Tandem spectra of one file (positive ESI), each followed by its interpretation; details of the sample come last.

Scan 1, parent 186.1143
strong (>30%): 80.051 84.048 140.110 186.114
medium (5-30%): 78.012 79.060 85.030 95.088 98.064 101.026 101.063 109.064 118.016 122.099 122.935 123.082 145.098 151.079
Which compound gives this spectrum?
Composition C9H16NO3+; not identified further. A better scan would help confirm this. Retention time: 2.5 min.

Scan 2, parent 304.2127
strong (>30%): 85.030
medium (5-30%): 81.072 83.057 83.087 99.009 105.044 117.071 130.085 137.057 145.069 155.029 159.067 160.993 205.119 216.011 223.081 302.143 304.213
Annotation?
Composition C15H30NO5+; not identified further. A better scan would help confirm this. Confidence 0.96. Retention time: 2.5 min.
Peak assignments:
81.072: C6H9+
83.087: C6H11+
85.030: C4H5O2+
99.009: C4H3O3+
117.071: C9H9+
130.085: C6H12NO2+
304.213: C15H30NO5+ precursor

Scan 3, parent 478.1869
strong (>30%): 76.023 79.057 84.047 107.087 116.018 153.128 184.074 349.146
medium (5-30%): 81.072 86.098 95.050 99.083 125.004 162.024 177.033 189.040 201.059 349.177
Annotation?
Mass differences fit C5H7NO3 to 349.146. By mass alone: 107.087 C8H11+, 86.098 C5H12N+. Retention time: 2.5 min.

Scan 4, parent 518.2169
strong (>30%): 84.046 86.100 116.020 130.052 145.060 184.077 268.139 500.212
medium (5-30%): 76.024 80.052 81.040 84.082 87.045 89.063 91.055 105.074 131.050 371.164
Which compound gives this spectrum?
By mass alone: 91.055 C7H7+, 87.045 C4H7O2+, 84.082 C5H10N+, 84.046 C4H6NO+. Commonly read as 91.055 (benzyl or tropylium), 84.082 (lysine or pipecolate immonium), 84.046 (glutamate or glutamine fragment), though other structures fit. Retention time: 2.6 min.

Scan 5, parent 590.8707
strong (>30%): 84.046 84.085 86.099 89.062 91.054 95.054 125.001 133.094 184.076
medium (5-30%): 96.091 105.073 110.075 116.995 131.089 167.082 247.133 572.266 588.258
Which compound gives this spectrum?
By mass alone: 84.046 C4H6NO+. Commonly read as 84.046 (glutamate or glutamine fragment), though other structures fit. Retention time: 2.6 min.

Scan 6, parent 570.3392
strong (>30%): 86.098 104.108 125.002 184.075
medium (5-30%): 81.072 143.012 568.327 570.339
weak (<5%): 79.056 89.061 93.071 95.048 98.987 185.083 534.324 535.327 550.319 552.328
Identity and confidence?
Formula candidates: C26H53NO10P+, score 0.51. If right, neutral C26H52NO10P, [M+H]+. If C26H53NO10P+: fragments: 552.328 C26H51NO9P+, 104.108 C5H14NO+, 93.071 C7H9+, 89.061 C4H9O2+, 86.098 C5H12N+. Retention time: 2.6 min.

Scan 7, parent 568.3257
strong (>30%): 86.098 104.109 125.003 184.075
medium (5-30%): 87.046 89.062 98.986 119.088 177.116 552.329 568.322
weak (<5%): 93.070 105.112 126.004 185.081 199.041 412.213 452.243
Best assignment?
Tentatively the lipid PC 18:1;O2 (C26H50NO10P, [M+H]+). Confidence 0.84. Retention time: 2.7 min.
Peak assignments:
86.098: C5H12N+
87.046: C4H7O2+
98.986: H4O4P+
452.243: C20H39NO8P+
568.322: C26H51NO10P+ precursor

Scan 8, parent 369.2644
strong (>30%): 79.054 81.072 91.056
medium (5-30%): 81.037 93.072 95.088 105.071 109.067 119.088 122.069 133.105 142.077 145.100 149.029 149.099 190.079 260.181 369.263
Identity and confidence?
Best ion formula, uncertain: C21H37O5+. Some main peaks are unassigned, so the spectrum may be mixed. Retention time: 2.8 min.

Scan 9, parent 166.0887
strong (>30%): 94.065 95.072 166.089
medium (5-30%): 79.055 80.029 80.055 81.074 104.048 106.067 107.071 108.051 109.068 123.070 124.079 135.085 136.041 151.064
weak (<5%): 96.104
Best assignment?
Mass differences fit C2H2O to 124.079, C2H4O2 to 106.067. By mass alone: 79.055 C6H7+. Retention time: 2.8 min.

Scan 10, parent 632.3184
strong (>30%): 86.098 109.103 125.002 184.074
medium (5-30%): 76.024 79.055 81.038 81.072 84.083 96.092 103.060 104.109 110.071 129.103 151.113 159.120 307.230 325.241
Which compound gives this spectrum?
Best ion formula, uncertain: C30H51NO11P+. Retention time: 2.8 min.

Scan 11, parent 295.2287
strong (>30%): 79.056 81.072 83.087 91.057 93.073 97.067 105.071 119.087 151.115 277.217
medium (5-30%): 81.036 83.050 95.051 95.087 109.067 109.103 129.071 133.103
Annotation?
Composition C18H31O3+; not identified further. A better scan would help confirm this. Some main peaks are unassigned, so the spectrum may be mixed. Retention time: 2.8 min.

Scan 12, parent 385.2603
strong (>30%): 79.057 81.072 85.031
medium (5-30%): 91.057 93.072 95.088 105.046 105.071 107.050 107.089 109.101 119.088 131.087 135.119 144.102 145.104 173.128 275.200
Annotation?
By mass alone: 109.101 C8H13+, 105.071 C8H9+, 93.072 C7H9+. Retention time: 2.8 min.

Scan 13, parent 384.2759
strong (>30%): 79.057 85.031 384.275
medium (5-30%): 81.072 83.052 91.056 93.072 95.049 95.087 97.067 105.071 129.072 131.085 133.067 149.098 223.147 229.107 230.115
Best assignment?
Best ion formula, uncertain: C21H38NO5+. Some main peaks are unassigned, so the spectrum may be mixed. Retention time: 2.9 min.

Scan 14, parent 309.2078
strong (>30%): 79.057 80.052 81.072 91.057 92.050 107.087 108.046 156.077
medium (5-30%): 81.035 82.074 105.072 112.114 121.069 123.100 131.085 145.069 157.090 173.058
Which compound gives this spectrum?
Best ion formula, uncertain: C18H29O4+. A better scan would help confirm this. Some main peaks are unassigned, so the spectrum may be mixed. Retention time: 2.9 min.

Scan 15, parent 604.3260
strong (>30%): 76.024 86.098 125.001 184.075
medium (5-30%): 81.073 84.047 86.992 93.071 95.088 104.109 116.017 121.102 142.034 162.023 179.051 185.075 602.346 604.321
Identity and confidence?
By mass alone: 121.102 C9H13+, 93.071 C7H9+. Retention time: 2.9 min.

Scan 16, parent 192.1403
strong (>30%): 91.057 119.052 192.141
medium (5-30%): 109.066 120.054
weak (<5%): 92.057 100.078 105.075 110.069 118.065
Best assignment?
Composition C12H18NO+; not identified further. A better scan would help confirm this. Some main peaks are unassigned, so the spectrum may be mixed. Retention time: 3.0 min.

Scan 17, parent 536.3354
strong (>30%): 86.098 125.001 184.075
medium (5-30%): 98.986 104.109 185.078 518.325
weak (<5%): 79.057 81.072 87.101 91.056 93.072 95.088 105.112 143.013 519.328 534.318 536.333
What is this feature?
Ion C26H51NO8P+, likely [M+H]+ of C26H50NO8P; structure open. Confidence 0.99. Retention time: 3.0 min.
Peak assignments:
125.001: C2H6O4P+
518.325: C26H49NO7P+
536.333: C26H51NO8P+ precursor

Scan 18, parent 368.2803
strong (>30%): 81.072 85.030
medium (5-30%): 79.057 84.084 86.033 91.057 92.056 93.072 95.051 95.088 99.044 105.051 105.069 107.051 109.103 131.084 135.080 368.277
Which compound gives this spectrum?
Best ion formula, uncertain: C21H38NO4+. Some main peaks are unassigned, so the spectrum may be mixed. Retention time: 3.0 min.

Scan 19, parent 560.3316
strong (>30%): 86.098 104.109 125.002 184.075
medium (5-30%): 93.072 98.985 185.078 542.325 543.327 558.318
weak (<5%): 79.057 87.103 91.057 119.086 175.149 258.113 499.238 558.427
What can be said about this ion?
Ion C28H51NO8P+, likely [M+H]+ of C28H50NO8P; structure open. Confidence 0.96. Retention time: 3.0 min.
Peak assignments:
98.985: H4O4P+
119.086: C9H11+
542.325: C28H49NO7P+

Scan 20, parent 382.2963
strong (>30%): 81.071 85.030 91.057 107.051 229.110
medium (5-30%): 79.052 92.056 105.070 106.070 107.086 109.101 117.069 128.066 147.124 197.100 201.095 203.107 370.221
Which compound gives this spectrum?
Best ion formula, uncertain: C22H40NO4+. Some main peaks are unassigned, so the spectrum may be mixed. Retention time: 3.1 min.

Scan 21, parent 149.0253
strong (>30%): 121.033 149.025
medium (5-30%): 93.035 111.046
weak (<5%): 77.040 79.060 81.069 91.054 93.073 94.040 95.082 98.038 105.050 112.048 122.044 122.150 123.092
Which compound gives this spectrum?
Formula candidates: C5H9O3S+, score 0.10. Retention time: 3.1 min.

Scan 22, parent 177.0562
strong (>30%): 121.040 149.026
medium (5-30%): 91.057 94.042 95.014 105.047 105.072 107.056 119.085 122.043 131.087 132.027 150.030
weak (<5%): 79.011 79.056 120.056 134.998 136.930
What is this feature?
Composition C10H9O3+; not identified further. A better scan would help confirm this. Some main peaks are unassigned, so the spectrum may be mixed. Retention time: 3.2 min.

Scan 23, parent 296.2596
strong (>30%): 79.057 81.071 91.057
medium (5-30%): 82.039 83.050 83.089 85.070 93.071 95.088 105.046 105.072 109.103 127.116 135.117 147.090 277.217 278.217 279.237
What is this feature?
Composition C18H34NO2+; not identified further. Some main peaks are unassigned, so the spectrum may be mixed. Retention time: 3.2 min.

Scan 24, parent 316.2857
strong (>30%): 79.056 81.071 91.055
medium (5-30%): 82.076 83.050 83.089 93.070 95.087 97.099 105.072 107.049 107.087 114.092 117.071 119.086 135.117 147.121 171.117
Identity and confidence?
Best ion formula, uncertain: C18H38NO3+. A better scan would help confirm this. Confidence 0.83. Retention time: 3.2 min.
Peak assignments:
79.056: C6H7+
81.071: C6H9+
83.050: C5H7O+
91.055: C7H7+
93.070: C7H9+
95.087: C7H11+
107.049: C7H7O+
107.087: C8H11+
114.092: C6H12NO+
117.071: C9H9+
119.086: C9H11+
135.117: C10H15+

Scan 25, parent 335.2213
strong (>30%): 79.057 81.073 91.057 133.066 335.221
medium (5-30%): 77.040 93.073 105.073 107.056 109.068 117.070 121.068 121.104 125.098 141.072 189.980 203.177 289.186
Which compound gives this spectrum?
Composition C20H31O4+; not identified further. Some main peaks are unassigned, so the spectrum may be mixed. Retention time: 3.2 min.

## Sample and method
Sample origin: Mus musculus
Mass spectrometer: maXis
Run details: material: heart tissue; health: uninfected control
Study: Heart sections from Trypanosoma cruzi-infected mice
